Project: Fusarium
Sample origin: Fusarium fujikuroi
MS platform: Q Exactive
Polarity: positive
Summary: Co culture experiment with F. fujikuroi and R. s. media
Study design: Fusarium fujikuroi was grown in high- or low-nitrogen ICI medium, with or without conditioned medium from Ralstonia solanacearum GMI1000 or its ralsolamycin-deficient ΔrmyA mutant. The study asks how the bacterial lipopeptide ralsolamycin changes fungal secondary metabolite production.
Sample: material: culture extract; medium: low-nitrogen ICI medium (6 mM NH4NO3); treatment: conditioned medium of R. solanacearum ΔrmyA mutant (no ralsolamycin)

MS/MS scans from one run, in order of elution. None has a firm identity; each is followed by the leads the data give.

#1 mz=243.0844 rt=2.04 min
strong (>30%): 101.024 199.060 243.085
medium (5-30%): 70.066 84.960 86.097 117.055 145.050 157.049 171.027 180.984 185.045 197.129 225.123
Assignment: Small ions: 117.055 C5H9O3+, 101.024 C4H5O3+, 70.066 C4H8N+.

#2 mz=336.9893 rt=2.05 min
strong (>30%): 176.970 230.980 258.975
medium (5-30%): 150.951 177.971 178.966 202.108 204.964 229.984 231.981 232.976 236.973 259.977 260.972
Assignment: Likely inorganic or metal-containing ion.

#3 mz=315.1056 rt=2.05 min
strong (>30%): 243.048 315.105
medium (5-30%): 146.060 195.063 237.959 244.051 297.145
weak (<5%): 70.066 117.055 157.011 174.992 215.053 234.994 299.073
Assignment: Ion formula probably C12H20NaO8+. Another ion of the same compound would help confirm this.

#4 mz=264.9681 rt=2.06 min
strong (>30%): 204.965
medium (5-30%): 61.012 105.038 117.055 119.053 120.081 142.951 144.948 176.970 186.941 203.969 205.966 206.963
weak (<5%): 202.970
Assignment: Not annotated.

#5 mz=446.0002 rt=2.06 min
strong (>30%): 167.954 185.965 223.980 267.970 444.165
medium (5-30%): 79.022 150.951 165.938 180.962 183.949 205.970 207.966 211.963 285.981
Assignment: Likely inorganic or metal-containing ion.

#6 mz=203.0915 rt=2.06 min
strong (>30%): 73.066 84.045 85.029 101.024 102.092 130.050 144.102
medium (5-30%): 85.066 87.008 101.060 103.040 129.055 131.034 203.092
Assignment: Ion formula probably C9H15O5+. Another ion of the same compound would help confirm this.

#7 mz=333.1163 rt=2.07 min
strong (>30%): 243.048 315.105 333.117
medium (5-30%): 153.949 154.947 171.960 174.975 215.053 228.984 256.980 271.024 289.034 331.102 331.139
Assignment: Ranked ion formulas (unconfirmed): C12H22NaO9+ 0.12.

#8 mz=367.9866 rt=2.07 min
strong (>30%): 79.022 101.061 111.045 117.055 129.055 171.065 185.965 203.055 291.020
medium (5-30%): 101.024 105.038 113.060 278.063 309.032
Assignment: Small ions: 129.055 C6H9O3+, 117.055 C5H9O3+, 113.060 C6H9O2+, 111.045 C6H7O2+, 101.061 C5H9O2+, 101.024 C4H5O3+. Ranked ion formulas (unconfirmed): C9H12N3O7P2S+ 0.20.

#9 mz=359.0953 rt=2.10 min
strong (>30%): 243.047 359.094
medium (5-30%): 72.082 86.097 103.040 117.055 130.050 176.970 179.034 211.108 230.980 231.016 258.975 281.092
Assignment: Small ions: 130.050 C5H8NO3+, 117.055 C5H9O3+, 103.040 C4H7O3+, 86.097 C5H12N+, 72.082 C4H10N+.

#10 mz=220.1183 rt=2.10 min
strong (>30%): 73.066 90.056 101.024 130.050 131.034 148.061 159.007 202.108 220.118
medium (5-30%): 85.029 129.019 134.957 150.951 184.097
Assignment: Neutral losses: H2O to 202.108, 2 H2O to 184.097. Likely formula C9H17NO5 ([M+H]+, ion C9H18NO5+).
Ranked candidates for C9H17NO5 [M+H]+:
  pantothenic acid, CC(C)(CO)C(O)C(=O)NCCC(=O)O, p=0.24
  something else, p=0.76

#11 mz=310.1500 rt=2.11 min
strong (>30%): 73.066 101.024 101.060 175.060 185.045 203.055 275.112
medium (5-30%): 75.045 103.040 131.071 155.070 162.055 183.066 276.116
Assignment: Ion formula probably C12H24NO8+.

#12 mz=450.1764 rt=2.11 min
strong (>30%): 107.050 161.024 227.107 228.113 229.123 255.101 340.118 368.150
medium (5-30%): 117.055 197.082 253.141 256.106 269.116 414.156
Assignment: Neutral losses: 2 H2O to 414.156. Ion formula probably C22H28NO9+.

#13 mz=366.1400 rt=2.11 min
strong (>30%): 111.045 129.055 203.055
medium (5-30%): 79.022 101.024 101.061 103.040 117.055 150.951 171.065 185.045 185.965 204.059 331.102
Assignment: Ion formula probably C14H24NO10+. Another ion of the same compound would help confirm this.

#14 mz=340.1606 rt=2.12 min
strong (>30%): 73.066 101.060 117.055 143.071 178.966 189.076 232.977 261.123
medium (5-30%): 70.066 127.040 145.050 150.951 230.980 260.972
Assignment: Ion formula probably C13H26NO9+. Another ion of the same compound would help confirm this.

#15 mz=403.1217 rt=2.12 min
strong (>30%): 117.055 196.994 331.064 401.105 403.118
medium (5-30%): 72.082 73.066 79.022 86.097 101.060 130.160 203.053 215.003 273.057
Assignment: Small ions: 130.160 C8H20N+, 117.055 C5H9O3+, 101.060 C5H9O2+, 86.097 C5H12N+, 73.066 C4H9O+, 72.082 C4H10N+.

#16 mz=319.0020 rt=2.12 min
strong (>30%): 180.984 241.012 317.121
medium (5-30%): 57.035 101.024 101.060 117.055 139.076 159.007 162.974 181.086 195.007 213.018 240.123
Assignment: Small ions: 117.055 C5H9O3+, 101.060 C5H9O2+, 101.024 C4H5O3+.

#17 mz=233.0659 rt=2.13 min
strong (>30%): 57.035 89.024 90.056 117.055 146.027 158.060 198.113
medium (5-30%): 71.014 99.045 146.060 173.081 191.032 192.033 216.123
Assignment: Neutral losses: C6H10O5 to 71.014, C6H8O6 to 57.035. Small ions: 117.055 C5H9O3+, 99.045 C5H7O2+, 90.056 C3H8NO2+, 89.024 C3H5O3+.

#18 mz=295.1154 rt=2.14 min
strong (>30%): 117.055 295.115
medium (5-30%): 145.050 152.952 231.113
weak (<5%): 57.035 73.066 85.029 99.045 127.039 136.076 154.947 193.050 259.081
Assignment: Small ions: 136.076 C8H10NO+, 127.039 C6H7O3+, 117.055 C5H9O3+, 99.045 C5H7O2+, 85.029 C4H5O2+, 73.066 C4H9O+.

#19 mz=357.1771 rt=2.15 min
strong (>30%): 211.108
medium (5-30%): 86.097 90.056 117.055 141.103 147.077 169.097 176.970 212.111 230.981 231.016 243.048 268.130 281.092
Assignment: Small ions: 147.077 C5H11N2O3+, 117.055 C5H9O3+, 90.056 C3H8NO2+, 86.097 C5H12N+. Ranked ion formulas (unconfirmed): C15H25N4O6+ 0.40.

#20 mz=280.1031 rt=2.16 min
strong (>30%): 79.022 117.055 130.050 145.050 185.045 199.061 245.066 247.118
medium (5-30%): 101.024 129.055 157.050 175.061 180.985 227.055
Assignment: Ion formula probably C10H18NO8+.

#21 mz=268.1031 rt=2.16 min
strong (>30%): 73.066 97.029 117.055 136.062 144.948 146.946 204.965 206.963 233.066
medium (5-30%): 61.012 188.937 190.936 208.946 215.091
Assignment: Neutral losses: C5H8O4 to 136.062. Small ions: 117.055 C5H9O3+, 73.066 C4H9O+.

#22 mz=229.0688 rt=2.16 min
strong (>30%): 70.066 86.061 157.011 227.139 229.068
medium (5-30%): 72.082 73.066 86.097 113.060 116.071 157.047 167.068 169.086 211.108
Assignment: Small ions: 113.060 C6H9O2+, 86.061 C4H8NO+, 73.066 C4H9O+, 70.066 C4H8N+.

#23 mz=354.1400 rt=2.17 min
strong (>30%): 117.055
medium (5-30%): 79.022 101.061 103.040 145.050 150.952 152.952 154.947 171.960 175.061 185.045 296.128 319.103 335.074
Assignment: Likely formula C13H20O10 ([M+NH4]+, ion C13H24NO10+). A better scan would help confirm this.

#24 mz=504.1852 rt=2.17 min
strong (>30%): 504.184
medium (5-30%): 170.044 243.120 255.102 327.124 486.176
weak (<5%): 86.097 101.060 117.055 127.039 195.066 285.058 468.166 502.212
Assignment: Neutral losses: H2O to 486.176, 2 H2O to 468.166. Small ions: 127.039 C6H7O3+, 117.055 C5H9O3+, 101.060 C5H9O2+, 86.097 C5H12N+.

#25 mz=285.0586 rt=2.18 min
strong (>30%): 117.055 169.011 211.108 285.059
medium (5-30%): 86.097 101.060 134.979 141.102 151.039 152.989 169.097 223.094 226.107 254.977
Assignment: Small ions: 117.055 C5H9O3+, 101.060 C5H9O2+.

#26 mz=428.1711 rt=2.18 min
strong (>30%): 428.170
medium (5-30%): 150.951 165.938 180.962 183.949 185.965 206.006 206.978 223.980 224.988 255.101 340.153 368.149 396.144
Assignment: Not annotated.

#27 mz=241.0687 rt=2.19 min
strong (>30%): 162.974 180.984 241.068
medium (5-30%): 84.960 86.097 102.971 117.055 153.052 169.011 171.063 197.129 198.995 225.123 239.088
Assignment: Small ions: 117.055 C5H9O3+.

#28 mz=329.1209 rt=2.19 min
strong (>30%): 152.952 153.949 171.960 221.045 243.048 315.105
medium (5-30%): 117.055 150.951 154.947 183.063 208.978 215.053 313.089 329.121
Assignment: Neutral losses: C6H10O4 to 183.063. Ion formula probably C13H22NaO8+. Another ion of the same compound would help confirm this.

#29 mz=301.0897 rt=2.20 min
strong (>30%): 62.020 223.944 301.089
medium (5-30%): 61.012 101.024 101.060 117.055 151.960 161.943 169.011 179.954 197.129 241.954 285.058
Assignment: Small ions: 117.055 C5H9O3+, 101.060 C5H9O2+, 101.024 C4H5O3+.
